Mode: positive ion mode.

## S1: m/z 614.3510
strong (>30%): 189.0870 [C7H13N2O4+] 398.2769 [C19H36N5O4+] 426.2718 327.2030 299.2083 [C14H27N4O3+] 225.1599 [C12H21N2O2+] 214.1188 [C9H16N3O3+]
medium (5-30%): 86.0963 [C5H12N+] 197.1649 [C11H21N2O+] 313.1873 [C14H25N4O4+] 324.2283 [C17H30N3O3+] 143.1179 [C7H15N2O+] 86.0599 [C4H8NO+] 129.1021 [C6H13N2O+]
Likely formula C27H47N7O9 ([M+H]+, ion C27H48N7O9+). Estimated probability 0.90. Retention time: 3.3 min.

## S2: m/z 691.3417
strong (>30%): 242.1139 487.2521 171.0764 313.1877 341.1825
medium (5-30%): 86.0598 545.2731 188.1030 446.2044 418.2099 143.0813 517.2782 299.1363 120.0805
By mass alone: 171.0764 C7H11N2O3+, 143.0813 C6H11N2O2+, 120.0805 C8H10N+, 86.0598 C4H8NO+. Retention time: 3.2 min.

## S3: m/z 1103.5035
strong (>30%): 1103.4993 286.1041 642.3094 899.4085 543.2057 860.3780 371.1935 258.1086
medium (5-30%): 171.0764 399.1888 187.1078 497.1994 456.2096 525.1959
By mass alone: 171.0764 C7H11N2O3+. Retention time: 3.4 min.

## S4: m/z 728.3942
strong (>30%): 359.1994 171.0793 [C10H9N3+•] 270.1500 [C17H20NO2+]
medium (5-30%): 342.2202 [C9H28N9O5+] 370.2161 169.1364 639.3588 [C29H49N7O9+•] 257.1292 [C15H17N2O2+] 143.0838 197.1319 [C15H17+] 268.1707 [C18H22NO+] 189.1265 86.0612 242.1544 [C16H20NO+]
Likely formula C31H53N9O11 ([M+H]+, ion C31H54N9O11+). Estimated probability 0.80. Retention time: 3.3 min.

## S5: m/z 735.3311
strong (>30%): 532.2571 531.2545 171.0803 [C12H11O+] 242.1194
medium (5-30%): 357.1495 86.0618 358.1527 243.1228 143.0848 [C11H11+] 514.2464 172.0838 447.2182 290.1423 419.2206
Tentative composition C32H47N8O12+. A better scan would help confirm this. Estimated probability 0.74. Retention time: 3.3 min.

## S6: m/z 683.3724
strong (>30%): 171.0768 [C7H11N2O3+] 254.1141 552.2790 683.3687 [C30H51N8O10+ precursor] 86.0601 [C4H8NO+] 655.3767 [C29H51N8O9+ (loss of CO)] 272.1248 86.0965 [C5H12N+] 385.2095 665.3615 [C30H49N8O9+ (loss of H2O)] 188.1032 [C7H14N3O3+] 570.2895 [C24H40N7O9+] 284.1615 143.0818 [C6H11N2O2+]
Tentative composition C30H51N8O10+. This ion alone may not settle the call. Estimated probability 0.71. Retention time: 3.3 min.

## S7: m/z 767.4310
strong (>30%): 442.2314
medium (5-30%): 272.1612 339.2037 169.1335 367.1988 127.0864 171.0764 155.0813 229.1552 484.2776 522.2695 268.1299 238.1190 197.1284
By mass alone: 171.0764 C7H11N2O3+, 169.1335 C9H17N2O+. Retention time: 3.4 min.

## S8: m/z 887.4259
strong (>30%): 189.0869 [C7H13N2O4+] 171.0764 [C7H11N2O3+] 284.1609 472.2396 702.3441 684.3335 272.1245 254.1135 [C11H16N3O4+]
medium (5-30%): 674.3495 419.1927 143.0814 [C6H11N2O2+] 188.1031 [C7H14N3O3+] 487.2542 120.0806 [C8H10N+]
Likely formula C40H58N10O13 ([M+H]+, ion C40H59N10O13+). A better scan would help confirm this. Estimated probability 0.84. Retention time: 3.3 min.

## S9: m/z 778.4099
strong (>30%): 496.2772 778.4089 [C35H56N9O11+ precursor] 229.1551 [C11H21N2O3+] 127.0865 399.2253
medium (5-30%): 553.2993 380.1939 155.0815 550.2638 171.0765 [C7H11N2O3+] 283.1408 268.1299 86.0599 [C4H8NO+] 496.7622
Likely formula C35H55N9O11 ([M+H]+, ion C35H56N9O11+). Class: Polypeptides. Estimated probability 0.81. Retention time: 3.2 min.

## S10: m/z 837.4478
strong (>30%): 837.4429 [C37H61N10O12+ precursor] 398.2043 341.1821 651.3454 [C29H47N8O9+] 173.0921 [C7H13N2O3+] 283.1405 226.1188 [C10H16N3O3+] 127.0865 479.2609 155.0814
medium (5-30%): 594.3243 169.1335 [C9H17N2O+] 722.3815 [C32H52N9O10+] 665.3613 [C30H49N8O9+]
Tentative composition C37H61N10O12+. This ion alone may not settle the call. Estimated probability 0.69. Retention time: 3.2 min.

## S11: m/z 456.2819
strong (>30%): 229.1552 [C11H21N2O3+] 127.0867 70.0652 [C4H8N+] 286.1768 [C13H24N3O4+] 155.0816
medium (5-30%): 143.1181 [C7H15N2O+] 72.0808 [C4H10N+] 86.0965 [C5H12N+] 171.1131 [C8H15N2O2+] 167.0819 [C8H11N2O2+] 183.1496 [C10H19N2O+] 395.2295 [C19H31N4O5+ (loss of C2H7NO)] 269.1502 [C13H21N2O4+] 240.1712 [C12H22N3O2+]
Tentatively CCC(C)C(NC(=O)CNC(=O)C(CC(C)C)NC(=O)C1CCCN1C(=O)CN)C(=O)O or a related isomer (C21H37N5O6, [M+H]+). Estimated probability 0.51. Retention time: 3.4 min.

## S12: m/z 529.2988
strong (>30%): 288.1558 [C12H22N3O5+] 86.0601 [C4H8NO+]
medium (5-30%): 171.0766 [C7H11N2O3+] 86.0964 [C5H12N+] 143.0816 [C6H11N2O2+]
weak (<5%): 175.1080 [C7H15N2O3+] 189.0872
Tentative composition C23H41N6O8+. Estimated probability 0.73. Retention time: 3.4 min.

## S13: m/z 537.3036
strong (>30%): 127.0866 329.1822 [C14H25N4O5+] 155.0815 183.1494 [C10H19N2O+] 272.1610 [C12H22N3O4+] 254.1502 [C12H20N3O3+] 169.1337 [C9H17N2O+]
medium (5-30%): 226.1554 [C11H20N3O2+] 72.0808 [C4H10N+] 268.1661 [C13H22N3O3+] 197.1286 [C10H17N2O2+] 452.2502 [C21H34N5O6+ (loss of C4H7NO)] 211.1443 [C11H19N2O2+] 464.2866 [C23H38N5O5+ (loss of C2H3NO2)]
Likely formula C25H40N6O7 ([M+H]+, ion C25H41N6O7+). Class: Polypeptides. Estimated probability 0.85. Retention time: 3.2 min.

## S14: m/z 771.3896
strong (>30%): 399.2252 229.1552 [C11H21N2O3+]
medium (5-30%): 286.1771 771.3888 [C33H55N8O13+ precursor] 159.1130 [C7H15N2O2+] 171.0767 [C7H11N2O3+] 127.0866 244.1298 187.1080 [C8H15N2O3+] 155.0815 230.1585
weak (<5%): 353.2191 286.1408 86.0600
Tentative composition C33H55N8O13+. Estimated probability 0.54. Retention time: 3.4 min.

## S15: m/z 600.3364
strong (>30%): 288.1562
medium (5-30%): 86.0601 [C4H8NO+] 86.0965 [C5H12N+] 171.0768 [C7H11N2O3+] 200.1034 [C8H14N3O3+] 143.0818 [C6H11N2O2+] 285.1930 [C13H25N4O3+] 143.1181 [C7H15N2O+] 145.0974 [C6H13N2O2+] 115.0867 [C5H11N2O+] 313.1880 [C14H25N4O4+]
weak (<5%): 155.0817 175.1081 127.0867
Likely formula C26H45N7O9 ([M+H]+, ion C26H46N7O9+). Estimated probability 0.86. Retention time: 3.4 min.

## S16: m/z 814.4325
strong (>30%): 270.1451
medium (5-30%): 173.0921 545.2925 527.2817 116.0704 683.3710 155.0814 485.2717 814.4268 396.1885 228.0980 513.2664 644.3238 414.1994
By mass alone: 173.0921 C7H13N2O3+, 116.0704 C5H10NO2+. Retention time: 3.4 min.

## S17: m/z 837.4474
strong (>30%): 837.4462 [C37H61N10O12+ precursor] 398.2049 341.1823 127.0863 173.0918 [C7H13N2O3+] 226.1187 [C10H16N3O3+]
medium (5-30%): 651.3470 155.0811 283.1406 479.2616 169.1334 [C9H17N2O+] 594.3263 722.3839 513.2670
Tentative composition C37H61N10O12+. This ion alone may not settle the call. Estimated probability 0.75. Retention time: 3.3 min.

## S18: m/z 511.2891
strong (>30%): 229.1552 [C11H21N2O3+] 70.0651 [C4H8N+] 127.0867 286.1770 [C13H24N3O4+] 155.0816
medium (5-30%): 511.2873 [C23H39N6O7+ precursor] 283.1409 [C12H19N4O4+] 226.1192 [C10H16N3O3+] 208.1085 [C10H14N3O2+] 255.1456 [C11H19N4O3+]
weak (<5%): 212.1035 [C9H14N3O3+] 380.1941 493.2772
Likely formula C23H38N6O7 ([M+H]+, ion C23H39N6O7+). Estimated probability 0.75. Retention time: 3.3 min.

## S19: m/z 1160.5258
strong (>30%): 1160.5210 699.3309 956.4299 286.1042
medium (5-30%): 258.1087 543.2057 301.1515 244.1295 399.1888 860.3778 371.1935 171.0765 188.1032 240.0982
By mass alone: 171.0765 C7H11N2O3+. Retention time: 3.4 min.

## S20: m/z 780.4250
strong (>30%): 780.4230 [C35H58N9O11+ precursor] 527.2818 215.1392 [C10H19N2O3+] 470.2609 127.0865
medium (5-30%): 272.1610 155.0815 509.2716 566.2932 [C25H40N7O8+] 169.1336 [C9H17N2O+] 256.1294 [C11H18N3O4+] 491.2611 238.1189 [C11H16N3O3+] 313.1510
Likely formula C35H57N9O11 ([M+H]+, ion C35H58N9O11+). Estimated probability 0.77. Retention time: 3.3 min.
Ranked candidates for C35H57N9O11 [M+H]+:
CC(C)C(NC(=O)C1CCCN1C(=O)CNC(=O)C(NC(=O)C1CCCN1C(=O)CNC(=O)C(NC(=O)C1CCCN1C(=O)CN)C(C)C)C(C)O)C(=O)O (in silico): 21%
not listed: 79%

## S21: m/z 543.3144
strong (>30%): 215.1398 [C10H19N2O3+] 229.1556 [C11H21N2O3+] 127.0867 86.0964 [C5H12N+] 272.1620
medium (5-30%): 244.1302 [C10H18N3O4+] 143.1181 [C7H15N2O+] 155.0817 72.0807 [C4H10N+] 286.1776 129.1024 [C6H13N2O+] 311.1732 [C16H25NO5+•] 373.2100 86.0600 [C4H8NO+]
Tentative composition C24H43N6O8+. This ion alone may not settle the call. Estimated probability 0.78. Retention time: 3.4 min.

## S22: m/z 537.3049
strong (>30%): 127.0865 155.0814 229.1549 [C11H21N2O3+]
medium (5-30%): 128.0899 230.1580 384.2323 310.1588 71.0684 156.0846 309.1559 [C14H21N4O4+] 383.2296 [C18H31N4O5+] 481.2837 252.1344 [C12H18N3O3+] 234.1239 [C12H16N3O2+]
Likely formula C25H40N6O7 ([M+H]+, ion C25H41N6O7+). A better scan would help confirm this. Estimated probability 0.71. Retention time: 3.4 min.

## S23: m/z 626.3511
strong (>30%): 357.1768 [C15H25N4O6+] 187.1078 [C8H15N2O3+]
medium (5-30%): 229.1550 [C11H21N2O3+] 399.2241 [C18H31N4O6+] 86.0964 [C5H12N+] 244.1294 [C10H18N3O4+] 171.0766 [C7H11N2O3+] 470.2603 [C21H36N5O7+] 86.0600 [C4H8NO+] 129.1022 [C6H13N2O+] 127.0866 155.0815
weak (<5%): 143.0816 [C6H11N2O2+] 157.0972 [C7H13N2O2+]
Tentative composition C28H48N7O9+. A better scan would help confirm this. Estimated probability 0.80. Retention time: 3.2 min.

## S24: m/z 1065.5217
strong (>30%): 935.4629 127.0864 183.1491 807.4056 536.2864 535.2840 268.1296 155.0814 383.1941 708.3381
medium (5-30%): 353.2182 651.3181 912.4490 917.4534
Unknown. Retention time: 3.3 min.

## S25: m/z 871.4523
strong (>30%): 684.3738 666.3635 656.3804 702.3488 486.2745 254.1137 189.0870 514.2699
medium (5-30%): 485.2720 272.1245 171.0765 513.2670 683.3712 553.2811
By mass alone: 171.0765 C7H11N2O3+. Retention time: 3.2 min.

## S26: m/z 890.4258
strong (>30%): 890.4229 [C40H60N9O14+ precursor] 189.0869 [C7H13N2O4+] 171.0764 [C7H11N2O3+] 284.1610 472.2404
medium (5-30%): 702.3444 684.3340 254.1136 [C11H16N3O4+] 272.1246 674.3497 419.1933 188.1030 [C7H14N3O3+] 120.0807 [C8H10N+] 143.0813 [C6H11N2O2+]
Likely formula C40H59N9O14 ([M+H]+, ion C40H60N9O14+). Estimated probability 0.78. Retention time: 3.2 min.

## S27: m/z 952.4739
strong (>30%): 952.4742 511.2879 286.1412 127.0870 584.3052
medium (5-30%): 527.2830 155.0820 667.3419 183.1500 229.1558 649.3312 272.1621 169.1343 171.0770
By mass alone: 171.0770 C7H11N2O3+, 169.1343 C9H17N2O+. Retention time: 3.2 min.

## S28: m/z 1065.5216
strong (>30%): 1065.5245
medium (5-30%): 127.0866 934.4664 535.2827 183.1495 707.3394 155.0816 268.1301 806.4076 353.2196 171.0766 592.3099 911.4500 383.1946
By mass alone: 171.0766 C7H11N2O3+. Retention time: 3.2 min.

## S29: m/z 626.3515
strong (>30%): 270.1454
medium (5-30%): 240.1348 [C11H18N3O3+] 173.0923 [C7H13N2O3+] 116.0706 [C5H10NO2+] 143.1180 [C7H15N2O+] 155.0816 339.2033 [C16H27N4O4+] 258.1454 171.1130 [C8H15N2O2+] 159.1130 [C7H15N2O2+]
weak (<5%): 311.2085 [C15H27N4O3+] 626.3513 [C28H48N7O9+ precursor] 86.0964
Likely formula C28H47N7O9 ([M+H]+, ion C28H48N7O9+). Class: Polypeptides. Estimated probability 0.76. Retention time: 3.3 min.

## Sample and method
Organism: Burkholderia
Instrument: Orbitrap ID-X
Method: Orbitrap ID-X LC-MS/MS
Medium: 2S4G
Extract: XAD resin
Dataset: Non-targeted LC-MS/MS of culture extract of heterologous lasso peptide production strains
